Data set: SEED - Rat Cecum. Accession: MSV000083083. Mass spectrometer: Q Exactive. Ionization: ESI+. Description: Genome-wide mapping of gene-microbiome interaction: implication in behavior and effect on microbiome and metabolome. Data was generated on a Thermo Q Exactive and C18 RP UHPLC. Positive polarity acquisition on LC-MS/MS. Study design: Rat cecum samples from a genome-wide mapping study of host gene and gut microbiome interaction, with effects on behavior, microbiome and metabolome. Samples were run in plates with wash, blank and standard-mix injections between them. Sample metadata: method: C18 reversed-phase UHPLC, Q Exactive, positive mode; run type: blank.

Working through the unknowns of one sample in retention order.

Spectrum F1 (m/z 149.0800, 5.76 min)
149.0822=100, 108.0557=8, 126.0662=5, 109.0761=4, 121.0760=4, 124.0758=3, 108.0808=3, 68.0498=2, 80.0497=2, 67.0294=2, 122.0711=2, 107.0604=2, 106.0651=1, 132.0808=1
No annotation.

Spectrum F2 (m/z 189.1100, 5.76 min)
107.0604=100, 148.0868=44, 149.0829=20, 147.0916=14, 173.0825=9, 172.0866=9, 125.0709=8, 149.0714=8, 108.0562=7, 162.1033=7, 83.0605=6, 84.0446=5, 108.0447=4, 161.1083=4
Not annotated.

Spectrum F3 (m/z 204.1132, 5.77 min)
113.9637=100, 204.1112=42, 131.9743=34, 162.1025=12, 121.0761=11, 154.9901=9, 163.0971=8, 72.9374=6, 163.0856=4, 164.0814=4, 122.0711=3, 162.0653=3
Best ion formula, uncertain: C11H14N3O+. This spectrum alone may not be enough to confirm it. Much of the strong signal is not assigned to this ion.

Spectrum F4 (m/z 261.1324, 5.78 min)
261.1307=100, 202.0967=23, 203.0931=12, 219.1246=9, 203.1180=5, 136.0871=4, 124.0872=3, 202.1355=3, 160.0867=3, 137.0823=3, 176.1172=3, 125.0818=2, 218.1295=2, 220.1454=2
No annotation.

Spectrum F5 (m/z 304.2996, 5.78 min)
304.2996=100 "precursor", 91.0543=45 "C7H7+", 212.2373=24 "C14H30N+ (C7H8 lost)", 58.0657=15 "C3H8N+", 245.1012=5, 245.1412=5, 246.0997=3, 202.0978=2, 203.0932=2, 80.0495=2 "C5H6N+", 246.1227=1, 262.1289=1
Tentatively Benzododecinium, CCCCCCCCCCCC[N+](C)(C)Cc1ccccc1 or a related isomer (C21H38N, [M]+). Likely class: Benzene and substituted derivatives. Confidence 0.59.
Ranked candidates for C21H38N [M]+: Benzododecinium, CCCCCCCCCCCC[N+](C)(C)Cc1ccccc1: 0.59; something else: 0.41

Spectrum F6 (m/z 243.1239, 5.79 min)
243.1231=100 "precursor", 201.1138=28 "C11H13N4+ (C2H2O lost)", 202.1345=9, 133.0764=7 "C8H9N2+ (C5H6N2O lost)", 226.0974=7 "C13H12N3O+ (NH3 lost)", 160.0868=7 "C9H10N3+ (C4H5NO lost)", 98.0603=6 "C5H8NO+ (C8H7N3 lost)", 162.1029=6 "C9H12N3+ (C4H3NO lost)", 202.0958=6, 186.1020=6 "C11H12N3+ (C2H3NO lost)", 159.0921=5 "C10H11N2+ (C3H4N2O lost)", 161.0829=5 "C8H9N4+ (C5H6O lost)", 238.8797=5, 216.1247=4
Best ion formula, uncertain: C13H15N4O+. Confidence 0.59.

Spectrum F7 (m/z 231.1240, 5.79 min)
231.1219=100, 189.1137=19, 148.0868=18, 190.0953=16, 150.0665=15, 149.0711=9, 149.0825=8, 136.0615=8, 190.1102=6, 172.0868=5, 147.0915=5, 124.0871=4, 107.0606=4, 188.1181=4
Mass differences fit C2H2O to 189.1137, HNCO to 188.1181.

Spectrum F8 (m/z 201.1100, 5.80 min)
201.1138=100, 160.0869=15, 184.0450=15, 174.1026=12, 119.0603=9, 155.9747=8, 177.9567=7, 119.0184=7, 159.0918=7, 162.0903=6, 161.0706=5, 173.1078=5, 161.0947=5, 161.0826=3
No confident match or formula.

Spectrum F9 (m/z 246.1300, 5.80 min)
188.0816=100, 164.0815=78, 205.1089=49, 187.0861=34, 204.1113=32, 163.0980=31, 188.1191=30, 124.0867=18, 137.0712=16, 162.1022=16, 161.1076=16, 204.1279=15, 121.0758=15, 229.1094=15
No annotation.

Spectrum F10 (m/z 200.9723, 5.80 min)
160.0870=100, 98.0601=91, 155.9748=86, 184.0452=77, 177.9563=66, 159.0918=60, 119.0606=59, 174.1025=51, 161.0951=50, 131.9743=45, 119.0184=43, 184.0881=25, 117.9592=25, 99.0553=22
Likely inorganic or metal-containing ion. This scan alone may not settle the call. Confidence 0.78.

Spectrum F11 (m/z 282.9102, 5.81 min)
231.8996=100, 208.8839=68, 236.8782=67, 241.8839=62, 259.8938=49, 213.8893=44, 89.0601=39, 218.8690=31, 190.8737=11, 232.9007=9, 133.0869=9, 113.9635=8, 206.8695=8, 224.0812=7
Likely inorganic or metal-containing ion. Confidence 0.80.

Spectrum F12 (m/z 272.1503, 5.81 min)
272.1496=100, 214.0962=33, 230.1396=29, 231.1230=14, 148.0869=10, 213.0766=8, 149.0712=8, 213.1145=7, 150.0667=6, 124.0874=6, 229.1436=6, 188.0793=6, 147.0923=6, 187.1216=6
Composition C14H18N5O+; not identified further. Another ion of the same compound would help confirm this.

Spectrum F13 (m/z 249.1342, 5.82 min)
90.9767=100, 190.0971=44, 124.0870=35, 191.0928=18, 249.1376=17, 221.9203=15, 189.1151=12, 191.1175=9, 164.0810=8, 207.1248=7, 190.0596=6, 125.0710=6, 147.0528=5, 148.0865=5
Composition C12H17N4O2+; not identified further. Another ion of the same compound would help confirm this.

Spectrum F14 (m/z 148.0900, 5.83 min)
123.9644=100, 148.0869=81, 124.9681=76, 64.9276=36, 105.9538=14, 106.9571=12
Likely inorganic or metal-containing ion. Confidence 0.80.

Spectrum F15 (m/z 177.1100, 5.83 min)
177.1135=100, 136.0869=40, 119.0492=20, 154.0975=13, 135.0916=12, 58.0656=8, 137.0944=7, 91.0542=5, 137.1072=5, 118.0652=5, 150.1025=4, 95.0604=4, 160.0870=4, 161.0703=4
Not annotated.

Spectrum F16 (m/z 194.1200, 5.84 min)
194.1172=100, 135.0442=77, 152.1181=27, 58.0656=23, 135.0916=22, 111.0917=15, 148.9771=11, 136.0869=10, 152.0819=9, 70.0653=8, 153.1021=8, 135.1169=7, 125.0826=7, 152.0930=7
No annotation.

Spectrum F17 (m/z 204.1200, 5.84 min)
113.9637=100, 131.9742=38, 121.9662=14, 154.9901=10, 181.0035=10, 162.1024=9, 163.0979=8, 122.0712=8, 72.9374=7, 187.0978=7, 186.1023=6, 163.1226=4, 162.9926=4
Not annotated.

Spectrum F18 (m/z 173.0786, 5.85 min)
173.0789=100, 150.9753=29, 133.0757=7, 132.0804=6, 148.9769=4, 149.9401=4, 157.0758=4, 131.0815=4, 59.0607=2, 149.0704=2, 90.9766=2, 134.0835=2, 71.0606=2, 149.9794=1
Likely inorganic or metal-containing ion. This scan alone may not settle the call. Confidence 0.78.

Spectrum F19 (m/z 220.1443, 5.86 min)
220.1438=100 "precursor", 156.9695=65, 178.1335=37 "C10H16N3+ (C2H2O lost)", 161.1072=27 "C10H13N2+ (C2H5NO lost)", 177.1141=23, 162.1026=15 "C9H12N3+ (C3H6O lost)", 138.9588=15, 178.0967=14 "C9H12N3O+ (C3H6 lost)", 179.1297=14 "C11H17NO+•", 87.9771=11, 136.0867=11 "C7H10N3+ (C5H8O lost)", 198.0006=11, 179.1173=10 "C10H15N2O+ (C2H3N lost)", 113.9640=10
Best ion formula, uncertain: C12H18N3O+. Another ion of the same compound would help confirm this. Confidence 0.80.

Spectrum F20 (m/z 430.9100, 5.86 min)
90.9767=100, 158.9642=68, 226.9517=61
Likely inorganic or metal-containing ion. Confidence 0.80.

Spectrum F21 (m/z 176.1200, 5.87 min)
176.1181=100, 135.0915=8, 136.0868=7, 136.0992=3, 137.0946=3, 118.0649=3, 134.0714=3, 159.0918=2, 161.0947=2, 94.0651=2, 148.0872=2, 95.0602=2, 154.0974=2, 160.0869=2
Likely inorganic or metal-containing ion. This scan alone may not settle the call. Confidence 0.74.

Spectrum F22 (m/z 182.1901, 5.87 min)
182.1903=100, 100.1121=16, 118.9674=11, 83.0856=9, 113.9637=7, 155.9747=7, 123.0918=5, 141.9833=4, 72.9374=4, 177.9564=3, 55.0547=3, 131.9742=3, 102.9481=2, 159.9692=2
Composition C12H24N+; not identified further.

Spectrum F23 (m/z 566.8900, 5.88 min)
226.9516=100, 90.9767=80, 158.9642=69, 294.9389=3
Likely inorganic or metal-containing ion. Confidence 0.80.

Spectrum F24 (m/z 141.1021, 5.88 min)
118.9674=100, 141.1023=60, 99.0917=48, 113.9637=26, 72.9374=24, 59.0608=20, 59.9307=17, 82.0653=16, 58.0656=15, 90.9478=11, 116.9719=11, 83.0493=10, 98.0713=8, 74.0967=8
Composition C7H13N2O+; not identified further. This scan alone may not settle the call.

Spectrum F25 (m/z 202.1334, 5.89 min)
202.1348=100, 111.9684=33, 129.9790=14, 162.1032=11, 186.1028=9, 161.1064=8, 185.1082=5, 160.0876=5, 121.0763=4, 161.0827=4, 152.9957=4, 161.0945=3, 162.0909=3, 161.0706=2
Best ion formula, uncertain: C12H16N3+.

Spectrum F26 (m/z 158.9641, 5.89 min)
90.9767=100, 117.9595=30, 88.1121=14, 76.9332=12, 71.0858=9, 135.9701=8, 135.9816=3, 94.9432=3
Likely inorganic or metal-containing ion. Confidence 0.80.

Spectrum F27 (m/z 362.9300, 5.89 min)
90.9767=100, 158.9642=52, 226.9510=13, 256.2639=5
Reads as salt cluster ion (C2H9O10SNa6+). Confidence 0.97.

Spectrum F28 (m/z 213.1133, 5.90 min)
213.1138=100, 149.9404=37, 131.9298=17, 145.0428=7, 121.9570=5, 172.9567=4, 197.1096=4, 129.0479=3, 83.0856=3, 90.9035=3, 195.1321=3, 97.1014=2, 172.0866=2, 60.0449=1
Likely inorganic or metal-containing ion. Confidence 0.80.

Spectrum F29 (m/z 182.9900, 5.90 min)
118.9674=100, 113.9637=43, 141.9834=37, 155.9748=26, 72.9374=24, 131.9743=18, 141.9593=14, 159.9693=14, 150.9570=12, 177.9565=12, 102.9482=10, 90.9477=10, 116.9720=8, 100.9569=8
Likely inorganic or metal-containing ion. Confidence 0.80.
